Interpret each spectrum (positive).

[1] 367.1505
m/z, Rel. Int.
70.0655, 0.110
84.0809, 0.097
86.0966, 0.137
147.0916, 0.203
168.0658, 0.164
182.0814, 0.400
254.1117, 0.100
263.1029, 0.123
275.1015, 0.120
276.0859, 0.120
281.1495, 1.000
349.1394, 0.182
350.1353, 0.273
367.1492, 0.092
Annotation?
Best ion formula, uncertain: C17H23N2O7+. Estimated probability 0.69. It comes off at 2.2 min.
Peak formulas, by exact mass: m/z 70.0655 C4H8N+; m/z 84.0809 C5H10N+; m/z 86.0966 C5H12N+; m/z 147.0916 C9H11N2+; m/z 168.0658 C8H10NO3+ (C9H13NO4 lost); m/z 182.0814 C9H12NO3+ (C8H11NO4 lost); m/z 263.1029 C13H15N2O4+ (C4H8O3 lost); m/z 276.0859 C14H14NO5+ (C3H9NO2 lost); m/z 281.1495 C14H21N2O4+ (C3H2O3 lost); m/z 349.1394 C17H21N2O6+ (H2O lost); m/z 367.1492 precursor

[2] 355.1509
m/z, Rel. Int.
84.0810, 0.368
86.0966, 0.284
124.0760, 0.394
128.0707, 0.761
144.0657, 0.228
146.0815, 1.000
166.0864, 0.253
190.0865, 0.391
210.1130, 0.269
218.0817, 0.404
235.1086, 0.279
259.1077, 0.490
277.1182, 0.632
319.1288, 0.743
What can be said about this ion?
Small ions: 146.0815 C6H12NO3+, 144.0657 C6H10NO3+, 128.0707 C6H10NO2+, 124.0760 C7H10NO+, 86.0966 C5H12N+, 84.0810 C5H10N+. Tentative formulas, best first: C16H23N2O7+, score 0.40. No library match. It comes off at 2.9 min.

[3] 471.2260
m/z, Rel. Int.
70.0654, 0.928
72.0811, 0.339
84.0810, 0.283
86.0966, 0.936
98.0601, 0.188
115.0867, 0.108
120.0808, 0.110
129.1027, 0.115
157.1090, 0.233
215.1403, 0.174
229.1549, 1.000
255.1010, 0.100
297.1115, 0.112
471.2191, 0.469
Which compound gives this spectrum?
Small ions: 129.1027 C6H13N2O+, 120.0808 C8H10N+, 115.0867 C5H11N2O+, 98.0601 C5H8NO+, 86.0966 C5H12N+, 84.0810 C5H10N+, 72.0811 C4H10N+, 70.0654 C4H8N+. No formula scored well. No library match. It comes off at 3.0 min.

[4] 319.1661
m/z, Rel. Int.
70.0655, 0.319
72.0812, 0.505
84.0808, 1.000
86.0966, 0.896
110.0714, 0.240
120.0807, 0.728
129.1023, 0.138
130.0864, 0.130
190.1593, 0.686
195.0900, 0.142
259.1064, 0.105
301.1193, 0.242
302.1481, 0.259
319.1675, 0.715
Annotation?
Tentative formulas, best first: C17H23N2O4+, score 0.69. Top candidate: [M+H]+ of C17H22N2O4. Under C17H23N2O4+: fragment formulas: 190.1593 C13H20N+, 130.0864 C6H12NO2+, 129.1023 C6H13N2O+, 120.0807 C8H10N+, 86.0966 C5H12N+, 84.0808 C5H10N+, 72.0812 C4H10N+, 70.0655 C4H8N+. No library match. It comes off at 2.6 min.

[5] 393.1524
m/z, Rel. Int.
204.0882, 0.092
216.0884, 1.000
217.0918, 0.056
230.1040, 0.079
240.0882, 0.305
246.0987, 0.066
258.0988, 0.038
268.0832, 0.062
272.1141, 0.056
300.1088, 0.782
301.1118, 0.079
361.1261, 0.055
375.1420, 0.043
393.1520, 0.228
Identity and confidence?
[M+H]+ of C16H20N6O6; best candidate, uncertain: COC(=O)NC(C(=O)OC)C(O)Cc1c(C)nc2n(C)c3nc[nH]c3c(=O)n12. Likely class: Carboxylic acids and derivatives. Estimated probability 0.67. It comes off at 2.4 min.
Ranked candidates for C16H20N6O6 [M+H]+: COC(=O)NC(C(=O)OC)C(O)Cc1c(C)nc2n(C)c3nc[nH]c3c(=O)n12: 0.67; COC(=O)NC(CC(O)c1c(C)nc2n(C)c3nc[nH]c3c(=O)n12)C(=O)OC (in silico): 0.03; other: 0.30
Peak formulas, by exact mass: m/z 204.0882 C9H10N5O+ (C7H11NO5 lost); m/z 216.0884 C10H10N5O+ (C6H11NO5 lost); m/z 230.1040 C11H12N5O+ (C5H9NO5 lost); m/z 240.0882 C12H10N5O+ (C4H11NO5 lost); m/z 246.0987 C11H12N5O2+ (C5H9NO4 lost); m/z 268.0832 C13H10N5O2+ (C3H11NO4 lost); m/z 300.1088 C14H14N5O3+ (C2H7NO3 lost); m/z 361.1261 C15H17N6O5+ (CH4O lost); m/z 375.1420 C16H19N6O5+ (H2O lost); m/z 393.1520 precursor

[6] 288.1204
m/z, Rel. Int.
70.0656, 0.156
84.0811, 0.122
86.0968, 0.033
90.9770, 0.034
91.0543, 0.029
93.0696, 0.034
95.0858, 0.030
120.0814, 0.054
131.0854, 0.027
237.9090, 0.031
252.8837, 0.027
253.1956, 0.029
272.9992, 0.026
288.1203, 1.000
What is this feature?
Best ion formula, uncertain: C14H19NNaO4+. Estimated probability 0.63. It comes off at 2.8 min.
Ranked candidates for C14H19NO4 [M+Na]+: O=C(O)CCCCCN1C(=O)C2CC=CCC2C1=O: 0.10; 8-(4-hydroxyanilino)-8-oxooctanoic acid, O=C(O)CCCCCCC(=O)Nc1ccc(O)cc1: 0.05; other: 0.85
Peak formulas, by exact mass: m/z 70.0656 C4H8N+; m/z 84.0811 C5H10N+; m/z 86.0968 C5H12N+; m/z 91.0543 C7H7+ (C7H12NNaO4 lost); m/z 93.0696 C7H9+ (C7H10NNaO4 lost); m/z 95.0858 C7H11+ (C7H8NNaO4 lost); m/z 120.0814 C8H10N+ (C6H9NaO4 lost); m/z 131.0854 C10H11+ (C4H8NNaO4 lost); m/z 288.1203 precursor

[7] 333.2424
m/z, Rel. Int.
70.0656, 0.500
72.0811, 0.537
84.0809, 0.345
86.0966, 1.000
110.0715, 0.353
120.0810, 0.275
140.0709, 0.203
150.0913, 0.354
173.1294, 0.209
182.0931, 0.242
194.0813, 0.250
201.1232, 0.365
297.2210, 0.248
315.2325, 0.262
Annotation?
Mass differences fit H2O to 315.2325, 2 H2O to 297.2210. Small ions: 120.0810 C8H10N+, 110.0715 C5H8N3+, 86.0966 C5H12N+, 84.0809 C5H10N+, 72.0811 C4H10N+, 70.0656 C4H8N+. No formula scored well. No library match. It comes off at 2.5 min.

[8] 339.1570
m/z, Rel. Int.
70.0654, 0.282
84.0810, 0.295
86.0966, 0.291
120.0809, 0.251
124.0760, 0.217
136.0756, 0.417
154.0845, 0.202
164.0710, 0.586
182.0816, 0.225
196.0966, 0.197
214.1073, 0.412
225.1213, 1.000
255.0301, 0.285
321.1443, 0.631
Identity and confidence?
Small ions: 136.0756 C8H10NO+, 124.0760 C7H10NO+, 120.0809 C8H10N+, 86.0966 C5H12N+, 84.0810 C5H10N+, 70.0654 C4H8N+. No formula scored well. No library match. It comes off at 2.7 min.

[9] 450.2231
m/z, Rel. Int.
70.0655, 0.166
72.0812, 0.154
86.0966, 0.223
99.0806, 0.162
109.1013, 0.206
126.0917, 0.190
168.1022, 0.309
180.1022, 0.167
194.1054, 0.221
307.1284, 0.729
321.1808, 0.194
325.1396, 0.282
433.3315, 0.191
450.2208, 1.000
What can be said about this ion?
Tentatively the lipid LPC 10:0;O (C18H38NO8P, [M+Na]+). A better scan would help confirm this. Estimated probability 0.77. It comes off at 3.1 min.
Peak formulas, by exact mass: m/z 70.0655 C4H8N+; m/z 72.0812 C4H10N+; m/z 86.0966 C5H12N+; m/z 99.0806 C6H11O+; m/z 109.1013 C8H13+; m/z 126.0917 C7H12NO+; m/z 168.1022 C9H14NO2+; m/z 180.1022 C10H14NO2+; m/z 307.1284 C11H25NaO6P+ (C7H13NO2 lost); m/z 321.1808 C13H31NaO5P+ (C5H7NO3 lost); m/z 325.1396 C11H27NaO7P+ (C7H11NO lost); m/z 450.2208 precursor

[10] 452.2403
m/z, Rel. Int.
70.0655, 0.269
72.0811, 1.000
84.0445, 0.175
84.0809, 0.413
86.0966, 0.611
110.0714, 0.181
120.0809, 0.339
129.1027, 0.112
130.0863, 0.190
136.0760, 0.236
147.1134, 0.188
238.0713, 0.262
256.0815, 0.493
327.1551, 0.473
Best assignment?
Best ion formula, uncertain: C22H39KNO6+. Another ion of the same compound would help confirm this. Estimated probability 0.52. It comes off at 2.4 min.
Peak formulas, by exact mass: m/z 70.0655 C4H8N+; m/z 72.0811 C4H10N+; m/z 84.0445 C4H6NO+; m/z 84.0809 C5H10N+; m/z 86.0966 C5H12N+; m/z 120.0809 C8H10N+; m/z 130.0863 C6H12NO2+; m/z 136.0760 C8H10NO+

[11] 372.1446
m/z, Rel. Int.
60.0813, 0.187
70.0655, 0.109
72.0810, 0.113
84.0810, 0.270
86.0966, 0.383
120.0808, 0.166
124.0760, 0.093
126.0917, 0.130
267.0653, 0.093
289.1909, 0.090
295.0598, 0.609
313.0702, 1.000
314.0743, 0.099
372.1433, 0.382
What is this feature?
Best ion formula, uncertain: C20H22NO6+. Another ion of the same compound would help confirm this. Estimated probability 0.76. It comes off at 2.8 min.
Peak formulas, by exact mass: m/z 60.0813 C3H10N+; m/z 70.0655 C4H8N+; m/z 72.0810 C4H10N+; m/z 84.0810 C5H10N+; m/z 86.0966 C5H12N+; m/z 120.0808 C8H10N+; m/z 124.0760 C7H10NO+; m/z 126.0917 C7H12NO+; m/z 267.0653 C16H11O4+ (C4H11NO2 lost); m/z 295.0598 C17H11O5+ (C3H11NO lost); m/z 313.0702 C17H13O6+ (C3H9N lost); m/z 372.1433 precursor

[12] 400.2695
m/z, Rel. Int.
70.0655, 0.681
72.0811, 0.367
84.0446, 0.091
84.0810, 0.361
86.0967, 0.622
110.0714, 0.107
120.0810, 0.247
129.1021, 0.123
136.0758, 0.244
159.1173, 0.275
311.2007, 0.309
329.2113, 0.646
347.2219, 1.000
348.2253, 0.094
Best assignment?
Best ion formula, uncertain: C21H38NO6+. Estimated probability 0.77. It comes off at 2.3 min.
Peak formulas, by exact mass: m/z 159.1173 C12H15+; m/z 311.2007 C21H27O2+ (H11NO4 lost); m/z 329.2113 C21H29O3+ (H9NO3 lost); m/z 347.2219 C21H31O4+ (2 H2O + NH3 lost)

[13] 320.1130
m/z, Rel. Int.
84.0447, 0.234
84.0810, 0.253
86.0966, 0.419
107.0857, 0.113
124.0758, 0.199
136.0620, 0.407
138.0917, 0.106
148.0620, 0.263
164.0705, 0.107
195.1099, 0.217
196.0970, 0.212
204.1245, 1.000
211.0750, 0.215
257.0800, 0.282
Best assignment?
Composition C16H18NO6+; not identified further. A better scan would help confirm this. Estimated probability 0.96. It comes off at 2.9 min.
Peak formulas, by exact mass: m/z 107.0857 C8H11+; m/z 164.0705 C9H10NO2+ (C7H8O4 lost); m/z 196.0970 C10H14NO3+ (C6H4O3 lost); m/z 211.0750 C14H11O2+ (C2H7NO4 lost); m/z 257.0800 C15H13O4+ (CH5NO2 lost)

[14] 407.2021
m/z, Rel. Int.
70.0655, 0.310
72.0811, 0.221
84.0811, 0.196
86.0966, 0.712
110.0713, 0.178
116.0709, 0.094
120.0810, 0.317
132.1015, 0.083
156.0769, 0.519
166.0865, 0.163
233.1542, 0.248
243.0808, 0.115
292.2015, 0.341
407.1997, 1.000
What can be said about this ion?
Small ions: 156.0769 C6H10N3O2+, 120.0810 C8H10N+, 116.0709 C5H10NO2+, 110.0713 C5H8N3+, 86.0966 C5H12N+, 84.0811 C5H10N+, 72.0811 C4H10N+, 70.0655 C4H8N+. No formula scored well. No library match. It comes off at 2.7 min.

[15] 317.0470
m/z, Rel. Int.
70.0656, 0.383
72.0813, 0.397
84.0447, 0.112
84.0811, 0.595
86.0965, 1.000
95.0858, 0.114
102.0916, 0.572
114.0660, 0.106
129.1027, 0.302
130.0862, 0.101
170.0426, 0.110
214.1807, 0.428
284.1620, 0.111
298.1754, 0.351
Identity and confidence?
Small ions: 114.0660 C4H8N3O+, 102.0916 C5H12NO+, 95.0858 C7H11+, 86.0965 C5H12N+, 84.0811 C5H10N+, 84.0447 C4H6NO+, 72.0813 C4H10N+, 70.0656 C4H8N+. No formula scored well. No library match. It comes off at 2.3 min.

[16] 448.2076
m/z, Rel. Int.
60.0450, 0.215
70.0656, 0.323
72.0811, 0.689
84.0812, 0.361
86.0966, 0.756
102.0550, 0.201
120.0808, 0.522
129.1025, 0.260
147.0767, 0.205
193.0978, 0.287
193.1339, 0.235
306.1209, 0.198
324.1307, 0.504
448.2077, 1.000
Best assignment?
Tentative formulas, best first: C22H30N3O7+, score 0.63. Top candidate: [M+H]+ of C22H29N3O7. Under C22H30N3O7+: assigned ions: 193.1339 C11H17N2O+, 193.0978 C10H13N2O2+, 147.0767 C5H11N2O3+, 129.1025 C6H13N2O+, 120.0808 C8H10N+, 102.0550 C4H8NO2+, 86.0966 C5H12N+, 84.0812 C5H10N+, 72.0811 C4H10N+, 70.0656 C4H8N+, 60.0450 C2H6NO+. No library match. It comes off at 3.0 min.

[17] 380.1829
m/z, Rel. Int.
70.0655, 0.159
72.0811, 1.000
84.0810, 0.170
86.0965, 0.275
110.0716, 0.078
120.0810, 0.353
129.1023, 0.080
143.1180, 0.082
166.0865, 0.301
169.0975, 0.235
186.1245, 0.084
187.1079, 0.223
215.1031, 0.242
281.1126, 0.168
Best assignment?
Tentatively Val-Asp-Phe, CC(C)C(N)C(=O)NC(CC(=O)O)C(=O)NC(Cc1ccccc1)C(=O)O or a related isomer (C18H25N3O6, [M+H]+). Likely class: Polypeptides. Estimated probability 0.58. It comes off at 2.5 min.
Ranked candidates for C18H25N3O6 [M+H]+: Val-Asp-Phe, CC(C)C(N)C(=O)NC(CC(=O)O)C(=O)NC(Cc1ccccc1)C(=O)O: 0.58; other: 0.42
Peak formulas, by exact mass: m/z 70.0655 C4H8N+; m/z 72.0811 C4H10N+; m/z 84.0810 C5H10N+; m/z 86.0965 C5H12N+; m/z 110.0716 C5H8N3+; m/z 120.0810 C8H10N+; m/z 129.1023 C6H13N2O+; m/z 143.1180 C7H15N2O+; m/z 166.0865 C9H12NO2+; m/z 169.0975 C8H13N2O2+; m/z 186.1245 C8H16N3O2+ (C10H10O4 lost); m/z 187.1079 C8H15N2O3+ (C10H11NO3 lost); m/z 215.1031 C9H15N2O4+ (C9H11NO2 lost); m/z 281.1126 C13H17N2O5+ (C5H9NO lost)

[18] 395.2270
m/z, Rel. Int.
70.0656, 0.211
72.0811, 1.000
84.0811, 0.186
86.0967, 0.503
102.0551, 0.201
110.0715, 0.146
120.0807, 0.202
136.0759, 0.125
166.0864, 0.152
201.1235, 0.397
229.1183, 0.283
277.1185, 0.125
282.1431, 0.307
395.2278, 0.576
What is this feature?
Best ion formula, uncertain: C17H32N4NaO5+. Estimated probability 0.69. It comes off at 2.5 min.
Peak formulas, by exact mass: m/z 70.0656 C4H8N+; m/z 72.0811 C4H10N+; m/z 84.0811 C5H10N+; m/z 86.0967 C5H12N+; m/z 102.0551 C4H8NO2+; m/z 110.0715 C5H8N3+; m/z 120.0807 C8H10N+; m/z 136.0759 C8H10NO+; m/z 166.0864 C9H12NO2+; m/z 201.1235 C9H17N2O3+ (C8H15N2NaO2 lost); m/z 229.1183 C10H17N2O4+ (C7H15N2NaO lost); m/z 282.1431 C11H21N3NaO4+ (C6H11NO lost); m/z 395.2278 precursor

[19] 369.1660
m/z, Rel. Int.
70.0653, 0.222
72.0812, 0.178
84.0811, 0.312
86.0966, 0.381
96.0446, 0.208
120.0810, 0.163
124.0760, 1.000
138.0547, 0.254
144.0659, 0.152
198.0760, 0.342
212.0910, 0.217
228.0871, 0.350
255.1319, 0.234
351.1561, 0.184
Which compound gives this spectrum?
Best ion formula, uncertain: C17H25N2O7+. Estimated probability 0.72. It comes off at 2.7 min.
Peak formulas, by exact mass: m/z 70.0653 C4H8N+; m/z 72.0812 C4H10N+; m/z 84.0811 C5H10N+; m/z 86.0966 C5H12N+; m/z 96.0446 C5H6NO+; m/z 120.0810 C8H10N+; m/z 124.0760 C7H10NO+; m/z 138.0547 C7H8NO2+; m/z 144.0659 C6H10NO3+; m/z 198.0760 C9H12NO4+ (C8H13NO3 lost); m/z 212.0910 C10H14NO4+ (C7H11NO3 lost); m/z 228.0871 C10H14NO5+ (C7H11NO2 lost); m/z 351.1561 C17H23N2O6+ (H2O lost)

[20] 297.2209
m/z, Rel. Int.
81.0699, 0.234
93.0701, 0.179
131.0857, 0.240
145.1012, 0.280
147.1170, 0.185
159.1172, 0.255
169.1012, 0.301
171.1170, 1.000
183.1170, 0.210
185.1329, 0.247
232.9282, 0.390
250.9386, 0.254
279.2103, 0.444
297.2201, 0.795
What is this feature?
Mass differences fit H2O to 279.2103. Small ions: 171.1170 C13H15+, 169.1012 C13H13+, 159.1172 C12H15+, 147.1170 C11H15+, 145.1012 C11H13+, 131.0857 C10H11+, 93.0701 C7H9+, 81.0699 C6H9+. No formula scored well. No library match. It comes off at 3.0 min.

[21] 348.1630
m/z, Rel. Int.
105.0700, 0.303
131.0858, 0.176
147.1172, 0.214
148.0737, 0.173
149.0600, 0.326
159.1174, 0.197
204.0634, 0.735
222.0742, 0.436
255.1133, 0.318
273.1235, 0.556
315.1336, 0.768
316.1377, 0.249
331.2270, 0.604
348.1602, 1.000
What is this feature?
Best ion formula, uncertain: C13H27NNaO8+. Another ion of the same compound would help confirm this. It comes off at 2.9 min.

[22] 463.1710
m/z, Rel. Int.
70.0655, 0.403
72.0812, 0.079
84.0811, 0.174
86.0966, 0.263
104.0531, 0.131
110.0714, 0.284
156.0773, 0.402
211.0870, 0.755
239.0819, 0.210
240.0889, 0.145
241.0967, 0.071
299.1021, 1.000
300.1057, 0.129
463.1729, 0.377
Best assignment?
Reads as metal adduct ion. Estimated probability 0.65. It comes off at 2.2 min.

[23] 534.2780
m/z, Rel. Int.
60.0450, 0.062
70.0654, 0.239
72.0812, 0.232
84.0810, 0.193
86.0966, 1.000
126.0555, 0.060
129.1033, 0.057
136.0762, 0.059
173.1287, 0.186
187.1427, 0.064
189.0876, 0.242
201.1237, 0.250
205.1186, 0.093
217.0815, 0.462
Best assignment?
Small ions: 173.1287 C8H17N2O2+, 136.0762 C8H10NO+, 126.0555 C6H8NO2+, 86.0966 C5H12N+, 84.0810 C5H10N+, 72.0812 C4H10N+, 70.0654 C4H8N+, 60.0450 C2H6NO+. No formula scored well. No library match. It comes off at 2.5 min.

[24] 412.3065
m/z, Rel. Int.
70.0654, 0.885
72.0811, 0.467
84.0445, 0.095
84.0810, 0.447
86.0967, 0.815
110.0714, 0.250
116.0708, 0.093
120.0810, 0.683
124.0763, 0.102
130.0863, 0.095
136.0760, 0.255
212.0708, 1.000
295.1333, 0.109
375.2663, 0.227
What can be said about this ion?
Small ions: 136.0760 C8H10NO+, 130.0863 C6H12NO2+, 124.0763 C7H10NO+, 120.0810 C8H10N+, 116.0708 C5H10NO2+, 110.0714 C5H8N3+, 86.0967 C5H12N+, 84.0810 C5H10N+, 84.0445 C4H6NO+, 72.0811 C4H10N+, 70.0654 C4H8N+. No formula scored well. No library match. It comes off at 2.8 min.

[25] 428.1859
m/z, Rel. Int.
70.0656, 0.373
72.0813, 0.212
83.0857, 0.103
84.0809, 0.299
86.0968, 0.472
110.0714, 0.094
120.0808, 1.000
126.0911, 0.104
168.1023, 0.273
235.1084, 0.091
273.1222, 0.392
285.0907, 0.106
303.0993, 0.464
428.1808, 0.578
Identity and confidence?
Small ions: 120.0808 C8H10N+, 110.0714 C5H8N3+, 86.0968 C5H12N+, 84.0809 C5H10N+, 83.0857 C6H11+, 72.0813 C4H10N+, 70.0656 C4H8N+. No formula scored well. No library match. It comes off at 3.1 min.

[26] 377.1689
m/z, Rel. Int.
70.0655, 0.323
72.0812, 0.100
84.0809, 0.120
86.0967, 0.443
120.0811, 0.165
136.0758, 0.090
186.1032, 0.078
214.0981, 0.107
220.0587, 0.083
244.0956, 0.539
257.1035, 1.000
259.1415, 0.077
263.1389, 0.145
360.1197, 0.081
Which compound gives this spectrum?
Small ions: 136.0758 C8H10NO+, 120.0811 C8H10N+, 86.0967 C5H12N+, 84.0809 C5H10N+, 72.0812 C4H10N+, 70.0655 C4H8N+. No formula scored well. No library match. It comes off at 2.9 min.

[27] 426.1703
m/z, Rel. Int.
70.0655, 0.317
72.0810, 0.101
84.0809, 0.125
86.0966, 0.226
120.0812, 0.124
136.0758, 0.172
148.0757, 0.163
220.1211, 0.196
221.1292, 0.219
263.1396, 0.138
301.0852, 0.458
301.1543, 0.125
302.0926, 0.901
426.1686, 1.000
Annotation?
Small ions: 136.0758 C8H10NO+, 120.0812 C8H10N+, 86.0966 C5H12N+, 84.0809 C5H10N+, 72.0810 C4H10N+, 70.0655 C4H8N+. No formula scored well. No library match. It comes off at 2.9 min.

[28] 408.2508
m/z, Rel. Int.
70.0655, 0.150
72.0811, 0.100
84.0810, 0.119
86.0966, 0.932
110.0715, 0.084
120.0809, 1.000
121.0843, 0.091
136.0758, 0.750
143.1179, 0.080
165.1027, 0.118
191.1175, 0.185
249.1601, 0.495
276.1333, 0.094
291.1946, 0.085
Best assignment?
Tentatively Tyr-Leu-Ile, CCC(C)C(NC(=O)C(CC(C)C)NC(=O)C(N)Cc1ccc(O)cc1)C(=O)O or a related isomer (C21H33N3O5, [M+H]+). Estimated probability 0.52. It comes off at 3.0 min.
Peak formulas, by exact mass: m/z 70.0655 C4H8N+; m/z 72.0811 C4H10N+; m/z 84.0810 C5H10N+; m/z 86.0966 C5H12N+; m/z 110.0715 C5H8N3+; m/z 120.0809 C8H10N+; m/z 136.0758 C8H10NO+; m/z 143.1179 C7H15N2O+; m/z 165.1027 C9H13N2O+; m/z 191.1175 C11H15N2O+; m/z 249.1601 C14H21N2O2+ (C7H13NO3 lost); m/z 276.1333 C14H18N3O3+ (C7H16O2 lost)

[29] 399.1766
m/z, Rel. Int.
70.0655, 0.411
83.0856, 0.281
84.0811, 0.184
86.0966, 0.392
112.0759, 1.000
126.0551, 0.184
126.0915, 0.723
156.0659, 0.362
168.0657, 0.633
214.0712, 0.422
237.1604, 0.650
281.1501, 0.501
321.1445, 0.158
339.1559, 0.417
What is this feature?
Mass differences fit C2H4O2 to 339.1559. Tentative formulas, best first: C18H27N2O8+, score 0.57. Under C18H27N2O8+: peaks explained: 339.1559 C16H23N2O6+, 321.1445 C16H21N2O5+, 281.1501 C14H21N2O4+, 237.1604 C13H21N2O2+, 214.0712 C9H12NO5+, 168.0657 C8H10NO3+, 156.0659 C7H10NO3+, 126.0915 C7H12NO+, 126.0551 C6H8NO2+, 112.0759 C6H10NO+, 86.0966 C5H12N+, 84.0811 C5H10N+, 83.0856 C6H11+, 70.0655 C4H8N+. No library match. It comes off at 3.1 min.
